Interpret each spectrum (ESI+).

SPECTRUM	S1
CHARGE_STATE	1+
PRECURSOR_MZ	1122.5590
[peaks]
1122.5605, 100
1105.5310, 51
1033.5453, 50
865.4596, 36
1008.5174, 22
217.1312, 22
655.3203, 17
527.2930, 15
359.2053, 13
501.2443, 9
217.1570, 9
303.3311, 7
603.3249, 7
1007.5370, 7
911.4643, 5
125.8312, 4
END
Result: C55H77N11NaO13+; most likely C55H77N11O13 as [M+Na]+. No structure assigned. Class: Carboxylic acids and derivatives. Another ion of the same compound would help confirm this. Observed at 2.4 min.
Peaks:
- m/z 217.1312 C11H18N2NaO+
- m/z 217.1570 C13H22NaO+
- m/z 1122.5605 C55H77N11NaO13+ precursor

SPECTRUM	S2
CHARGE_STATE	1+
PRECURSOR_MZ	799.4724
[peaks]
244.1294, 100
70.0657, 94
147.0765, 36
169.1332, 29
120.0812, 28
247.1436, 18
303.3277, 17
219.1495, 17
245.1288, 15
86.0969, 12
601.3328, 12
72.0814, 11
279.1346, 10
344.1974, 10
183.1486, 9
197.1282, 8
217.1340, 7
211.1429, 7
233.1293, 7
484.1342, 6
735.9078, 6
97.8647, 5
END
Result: Best ion formula, uncertain: C40H63N8O9+. Observed at 2.4 min.
Peaks:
- m/z 70.0657 C4H8N+
- m/z 72.0814 C4H10N+
- m/z 86.0969 C5H12N+
- m/z 120.0812 C8H10N+
- m/z 147.0765 C5H11N2O3+
- m/z 169.1332 C9H17N2O+
- m/z 197.1282 C10H17N2O2+
- m/z 217.1340 C13H17N2O+
- m/z 219.1495 C13H19N2O+
- m/z 233.1293 C13H17N2O2+
- m/z 244.1294 C10H18N3O4+
- m/z 245.1288 C14H17N2O2+
- m/z 247.1436 C12H17N5O+•
- m/z 279.1346 C14H19N2O4+
- m/z 344.1974 C19H26N3O3+
- m/z 601.3328 C25H45N8O9+

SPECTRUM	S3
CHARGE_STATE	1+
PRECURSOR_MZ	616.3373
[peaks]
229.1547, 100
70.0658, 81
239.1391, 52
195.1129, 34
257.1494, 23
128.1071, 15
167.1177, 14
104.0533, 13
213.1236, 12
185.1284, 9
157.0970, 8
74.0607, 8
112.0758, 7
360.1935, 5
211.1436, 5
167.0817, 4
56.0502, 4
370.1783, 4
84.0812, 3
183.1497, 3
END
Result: Fragments with one fitting formula: 128.1071 C7H14NO+, 112.0758 C6H10NO+, 74.0607 C3H8NO+, 70.0658 C4H8N+. Possible markers: 70.0658 (proline immonium). No confident formula. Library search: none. Observed at 2.4 min.

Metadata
Sample origin: Staphylococcus
Acquired on: Q Exactive HF
Preparation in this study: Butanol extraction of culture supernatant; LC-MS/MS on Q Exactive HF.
This injection: medium: TSB
Project: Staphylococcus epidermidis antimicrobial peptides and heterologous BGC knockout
Keywords: Antimicrobial Peptides, Non-targeted Metabolomics
